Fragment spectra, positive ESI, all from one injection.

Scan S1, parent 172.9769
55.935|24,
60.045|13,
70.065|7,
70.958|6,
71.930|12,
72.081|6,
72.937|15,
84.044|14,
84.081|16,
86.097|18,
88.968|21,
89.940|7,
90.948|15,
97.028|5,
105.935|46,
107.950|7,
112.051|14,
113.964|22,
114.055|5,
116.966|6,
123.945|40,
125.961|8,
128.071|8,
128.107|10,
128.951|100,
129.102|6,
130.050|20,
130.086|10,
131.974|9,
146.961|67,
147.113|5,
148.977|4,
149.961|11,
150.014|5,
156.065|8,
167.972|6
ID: Likely inorganic or metal-containing ion. (p = 0.80). RT = 0.4 min

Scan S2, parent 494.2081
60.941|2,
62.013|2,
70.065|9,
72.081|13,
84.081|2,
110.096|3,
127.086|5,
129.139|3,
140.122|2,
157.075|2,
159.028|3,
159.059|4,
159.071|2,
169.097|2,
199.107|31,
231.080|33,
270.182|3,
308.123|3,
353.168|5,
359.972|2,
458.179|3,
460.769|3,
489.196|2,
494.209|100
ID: By mass alone: 129.139 C7H17N2+, 110.096 C7H12N+, 84.081 C5H10N+, 72.081 C4H10N+, 70.065 C4H8N+. RT = 0.4 min

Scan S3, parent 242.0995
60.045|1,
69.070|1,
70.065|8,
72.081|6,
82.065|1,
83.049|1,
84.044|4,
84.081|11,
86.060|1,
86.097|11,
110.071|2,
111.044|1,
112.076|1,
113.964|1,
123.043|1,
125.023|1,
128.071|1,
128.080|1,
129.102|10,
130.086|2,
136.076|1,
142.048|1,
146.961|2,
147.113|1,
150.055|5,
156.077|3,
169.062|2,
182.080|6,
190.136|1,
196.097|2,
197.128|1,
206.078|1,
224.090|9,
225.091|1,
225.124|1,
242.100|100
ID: C9H17NNaO5+; most likely C9H17NO5 as [M+Na]+. No structure assigned. (p = 0.88). RT = 0.4 min.
Chance of each structure for C9H17NO5 [M+Na]+: 0.16 CC(C)C(NC(C(=O)O)C(C)O)C(=O)O; 0.08 CC(C)C(NCC(O)CC(=O)O)C(=O)O (in silico); 0.76 none of these
Peak formulas, by exact mass: m/z 242.100 C9H17NNaO5+ precursor; m/z 224.090 C9H15NNaO4+ (loss of H2O); m/z 182.080 C7H13NNaO3+ (loss of C2H4O2); m/z 150.055 C8H8NO2+ (loss of CH9NaO3); m/z 142.048 C4H9NNaO3+; m/z 136.076 C8H10NO+; m/z 130.086 C6H12NO2+; m/z 128.071 C6H10NO2+; m/z 125.023 C6H5O3+; m/z 123.043 C7H7O2+; m/z 112.076 C6H10NO+; m/z 111.044 C6H7O2+; m/z 86.097 C5H12N+; m/z 86.060 C4H8NO+; m/z 84.081 C5H10N+; m/z 84.044 C4H6NO+; m/z 83.049 C5H7O+; m/z 82.065 C5H8N+; m/z 72.081 C4H10N+; m/z 70.065 C4H8N+; m/z 69.070 C5H9+; m/z 60.045 C2H6NO+

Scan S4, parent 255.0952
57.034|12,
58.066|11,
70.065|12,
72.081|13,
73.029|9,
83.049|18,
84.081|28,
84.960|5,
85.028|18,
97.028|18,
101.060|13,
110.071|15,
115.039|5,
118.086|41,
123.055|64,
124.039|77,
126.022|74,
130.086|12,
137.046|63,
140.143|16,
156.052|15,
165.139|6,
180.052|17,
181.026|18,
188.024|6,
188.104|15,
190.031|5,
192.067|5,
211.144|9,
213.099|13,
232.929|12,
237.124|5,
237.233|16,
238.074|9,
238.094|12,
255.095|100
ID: C9H16N2NaO5+; most likely C9H16N2O5 as [M+Na]+. No structure assigned. Another ion of the same compound would help confirm this. (p = 0.88). RT = 0.3 min.
Peak formulas, by exact mass: m/z 255.095 C9H16N2NaO5+ precursor; m/z 130.086 C6H12NO2+; m/z 124.039 C6H6NO2+; m/z 123.055 C6H7N2O+; m/z 118.086 C5H12NO2+; m/z 115.039 C5H7O3+; m/z 101.060 C5H9O2+; m/z 97.028 C5H5O2+; m/z 85.028 C4H5O2+; m/z 84.081 C5H10N+; m/z 83.049 C5H7O+; m/z 73.029 C3H5O2+; m/z 72.081 C4H10N+; m/z 70.065 C4H8N+; m/z 58.066 C3H8N+; m/z 57.034 C3H5O+

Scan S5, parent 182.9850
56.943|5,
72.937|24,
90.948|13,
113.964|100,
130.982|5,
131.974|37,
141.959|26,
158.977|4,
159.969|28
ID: Likely inorganic or metal-containing ion. (p = 0.80). RT = 0.5 min

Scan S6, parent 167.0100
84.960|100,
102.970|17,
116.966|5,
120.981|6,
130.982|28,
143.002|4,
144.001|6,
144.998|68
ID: Likely inorganic or metal-containing ion. (p = 0.80). RT = 0.4 min

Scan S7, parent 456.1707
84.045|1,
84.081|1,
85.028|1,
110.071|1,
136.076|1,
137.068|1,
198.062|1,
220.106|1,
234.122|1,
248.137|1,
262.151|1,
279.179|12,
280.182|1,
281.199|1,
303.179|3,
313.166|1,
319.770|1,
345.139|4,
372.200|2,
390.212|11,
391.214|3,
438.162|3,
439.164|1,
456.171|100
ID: C17H31N5NaO4S2+; most likely C17H31N5O4S2 as [M+Na]+. No structure assigned. Another ion of the same compound would help confirm this. (p = 0.78). RT = 0.4 min.
Peak formulas, by exact mass: m/z 456.171 C17H31N5NaO4S2+ precursor; m/z 438.162 C17H29N5NaO3S2+ (loss of H2O); m/z 390.212 C17H29N5NaO4+ (loss of H2S2); m/z 313.166 C12H26N4NaO2S+; m/z 303.179 C14H24N4NaO2+; m/z 279.179 C12H24N4NaO2+; m/z 262.151 C9H20N5O4+; m/z 248.137 C11H19N3NaO2+; m/z 234.122 C10H17N3NaO2+; m/z 220.106 C9H15N3NaO2+; m/z 137.068 C5H10N2NaO+; m/z 136.076 C8H10NO+; m/z 110.071 C5H8N3+; m/z 85.028 C4H5O2+; m/z 84.081 C5H10N+; m/z 84.045 C4H6NO+

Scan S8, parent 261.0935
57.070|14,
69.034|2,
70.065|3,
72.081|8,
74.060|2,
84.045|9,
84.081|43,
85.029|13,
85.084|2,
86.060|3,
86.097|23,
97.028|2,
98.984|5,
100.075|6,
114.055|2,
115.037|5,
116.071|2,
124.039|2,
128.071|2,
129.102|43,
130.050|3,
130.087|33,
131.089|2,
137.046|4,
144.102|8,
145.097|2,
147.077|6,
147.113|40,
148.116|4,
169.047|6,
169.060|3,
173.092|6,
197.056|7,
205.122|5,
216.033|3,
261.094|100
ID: Losses from the precursor: C6H10O4 to 115.037. By mass alone: 169.060 C7H9N2O3+, 85.029 C4H5O2+, 57.070 C4H9+. RT = 0.3 min

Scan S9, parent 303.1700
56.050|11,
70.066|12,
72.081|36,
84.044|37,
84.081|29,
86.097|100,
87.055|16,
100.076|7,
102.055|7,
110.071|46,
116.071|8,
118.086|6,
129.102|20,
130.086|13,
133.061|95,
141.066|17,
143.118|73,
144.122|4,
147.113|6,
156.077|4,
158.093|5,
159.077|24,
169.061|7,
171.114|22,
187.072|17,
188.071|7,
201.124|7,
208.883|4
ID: Candidate ion formulas, none certain: C17H23N2O3+ (score 0.51, explains 89%). Top candidate: [M+H]+ of C17H22N2O3. If C17H23N2O3+: fragments: 201.124 C9H17N2O3+, 188.071 C11H10NO2+, 171.114 C8H15N2O2+, 169.061 C7H9N2O3+, 159.077 C6H11N2O3+, 147.113 C6H15N2O2+, 143.118 C7H15N2O+, 141.066 C6H9N2O2+, 133.061 C4H9N2O3+, 130.086 C6H12NO2+, 129.102 C6H13N2O+, 118.086 C5H12NO2+, 116.071 C5H10NO2+, 102.055 C4H8NO2+, 100.076 C5H10NO+, 87.055 C3H7N2O+, 86.097 C5H12N+, 84.081 C5H10N+, 84.044 C4H6NO+, 72.081 C4H10N+, 70.066 C4H8N+, 56.050 C3H6N+. RT = 0.4 min

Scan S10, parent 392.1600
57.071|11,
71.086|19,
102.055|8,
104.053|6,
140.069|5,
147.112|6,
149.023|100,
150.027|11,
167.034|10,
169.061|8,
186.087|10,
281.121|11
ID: By mass alone: 147.112 C6H15N2O2+, 102.055 C4H8NO2+, 71.086 C5H11+, 57.071 C4H9+. Candidate ion formulas, none certain: C14H26N5O6S+ (score 0.20, explains 100%). RT = 0.4 min

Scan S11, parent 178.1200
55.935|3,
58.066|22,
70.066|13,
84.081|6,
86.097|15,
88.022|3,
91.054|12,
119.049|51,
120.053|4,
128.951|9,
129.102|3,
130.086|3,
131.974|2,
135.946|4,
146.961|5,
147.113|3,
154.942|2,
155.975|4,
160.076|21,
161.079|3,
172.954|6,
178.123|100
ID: C11H16NO+; most likely C11H15NO as [M+H]+. No structure assigned. (p = 0.88). RT = 0.4 min.
Peak formulas, by exact mass: m/z 178.123 C11H16NO+ precursor; m/z 119.049 C8H7O+ (loss of C3H9N); m/z 91.054 C7H7+ (loss of C4H9NO); m/z 86.097 C5H12N+ (loss of C6H4O); m/z 84.081 C5H10N+ (loss of C6H6O); m/z 70.066 C4H8N+; m/z 58.066 C3H8N+

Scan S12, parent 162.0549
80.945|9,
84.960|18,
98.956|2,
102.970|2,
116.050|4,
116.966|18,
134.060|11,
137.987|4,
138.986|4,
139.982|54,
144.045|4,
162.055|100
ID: Probably not a sample metabolite as such: magnesium adduct ion, MgC3H12N3OS+. (p = 0.56). RT = 0.5 min

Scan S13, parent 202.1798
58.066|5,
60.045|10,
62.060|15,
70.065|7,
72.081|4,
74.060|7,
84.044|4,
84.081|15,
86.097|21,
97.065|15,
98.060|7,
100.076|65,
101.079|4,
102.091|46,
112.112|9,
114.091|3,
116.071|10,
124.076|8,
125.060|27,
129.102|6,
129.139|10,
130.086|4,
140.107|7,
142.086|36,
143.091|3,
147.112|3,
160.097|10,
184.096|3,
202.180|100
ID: C11H24NO2+; most likely C11H23NO2 as [M+H]+. No structure assigned. (p = 0.82). RT = 0.4 min.
Peak formulas, by exact mass: m/z 202.180 C11H24NO2+ precursor; m/z 140.107 C8H14NO+ (loss of C3H10O); m/z 130.086 C6H12NO2+ (loss of C5H12); m/z 116.071 C5H10NO2+ (loss of C6H14); m/z 114.091 C6H12NO+ (loss of C5H12O); m/z 112.112 C7H14N+ (loss of C4H10O2); m/z 102.091 C5H12NO+; m/z 100.076 C5H10NO+; m/z 98.060 C5H8NO+; m/z 97.065 C6H9O+; m/z 86.097 C5H12N+; m/z 84.081 C5H10N+; m/z 84.044 C4H6NO+; m/z 74.060 C3H8NO+; m/z 72.081 C4H10N+; m/z 70.065 C4H8N+; m/z 62.060 C2H8NO+; m/z 60.045 C2H6NO+; m/z 58.066 C3H8N+

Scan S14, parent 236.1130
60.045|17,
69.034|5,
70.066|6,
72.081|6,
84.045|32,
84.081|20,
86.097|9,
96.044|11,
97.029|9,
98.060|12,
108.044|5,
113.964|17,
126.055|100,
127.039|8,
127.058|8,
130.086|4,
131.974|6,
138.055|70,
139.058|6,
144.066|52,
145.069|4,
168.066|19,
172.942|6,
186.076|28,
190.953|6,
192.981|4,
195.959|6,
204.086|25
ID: Likely Methyl 2-acetamido-2-deoxy-glucopyranoside, COC1OC(CO)C(O)C(O)C1NC(C)=O or a close isomer (C9H17NO6, [M+H]+). Class: Organooxygen compounds. (p = 0.81). RT = 0.4 min.
Chance of each structure for C9H17NO6 [M+H]+: 0.29 Methyl 2-acetamido-2-deoxy-glucopyranoside, COC1OC(CO)C(O)C(O)C1NC(C)=O; 0.04 COC1OC(CO)C(O)C(NC(C)=O)C1O; 0.03 COC1OC(C(O)CO)C(O)C1NC(C)=O; 0.64 none of these
Peak formulas, by exact mass: m/z 204.086 C8H14NO5+ (loss of CH4O); m/z 186.076 C8H12NO4+ (loss of CH6O2); m/z 168.066 C8H10NO3+ (loss of CH8O3); m/z 144.066 C6H10NO3+ (loss of C3H8O3); m/z 138.055 C7H8NO2+ (loss of C2H10O4); m/z 130.086 C6H12NO2+; m/z 127.039 C6H7O3+; m/z 126.055 C6H8NO2+; m/z 108.044 C6H6NO+; m/z 98.060 C5H8NO+; m/z 97.029 C5H5O2+; m/z 96.044 C5H6NO+; m/z 86.097 C5H12N+; m/z 84.081 C5H10N+; m/z 84.045 C4H6NO+; m/z 72.081 C4H10N+; m/z 70.066 C4H8N+; m/z 69.034 C4H5O+; m/z 60.045 C2H6NO+

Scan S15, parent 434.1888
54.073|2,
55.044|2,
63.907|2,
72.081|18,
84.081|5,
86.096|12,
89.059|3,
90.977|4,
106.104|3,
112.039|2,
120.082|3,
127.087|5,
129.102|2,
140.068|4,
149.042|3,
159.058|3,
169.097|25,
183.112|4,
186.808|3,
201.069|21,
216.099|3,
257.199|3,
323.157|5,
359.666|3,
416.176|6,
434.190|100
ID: Best ion formula, uncertain: C17H32N5O4S2+. (p = 0.64). RT = 0.5 min.
Peak formulas, by exact mass: m/z 434.190 C17H32N5O4S2+ precursor; m/z 323.157 C12H27N4O2S2+; m/z 216.099 C8H14N3O4+; m/z 169.097 C8H13N2O2+; m/z 159.058 C6H11N2OS+; m/z 149.042 C9H9S+; m/z 129.102 C6H13N2O+; m/z 127.087 C6H11N2O+; m/z 120.082 C8H10N+; m/z 112.039 C5H6NO2+; m/z 86.096 C5H12N+; m/z 84.081 C5H10N+; m/z 72.081 C4H10N+

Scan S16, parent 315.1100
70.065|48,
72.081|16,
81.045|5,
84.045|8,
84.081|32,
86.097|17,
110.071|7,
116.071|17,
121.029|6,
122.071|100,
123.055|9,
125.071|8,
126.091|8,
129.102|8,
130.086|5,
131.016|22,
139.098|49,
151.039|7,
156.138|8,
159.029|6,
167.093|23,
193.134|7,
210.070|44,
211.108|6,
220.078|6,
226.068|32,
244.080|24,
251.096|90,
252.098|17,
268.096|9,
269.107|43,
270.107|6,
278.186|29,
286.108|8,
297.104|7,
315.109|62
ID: By mass alone: 116.071 C5H10NO2+, 86.097 C5H12N+, 84.081 C5H10N+, 84.045 C4H6NO+, 81.045 C4H5N2+, 72.081 C4H10N+, 70.065 C4H8N+. RT = 0.4 min

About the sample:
Sample origin: Mus musculus
Instrument: Q Exactive
Preparation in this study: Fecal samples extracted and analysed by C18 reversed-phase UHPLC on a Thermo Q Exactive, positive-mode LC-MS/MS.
Treatment: sleep disruption
Material: feces
Time: day 4 of sleep disruption
Latitude and longitude as deposited: 42.06 N, 87.67 W
Strain: C57BL/6N
Medium: high-fat diet
Method: C18 RP UHPLC, Q Exactive, positive mode
Title: ONR MouseStudy
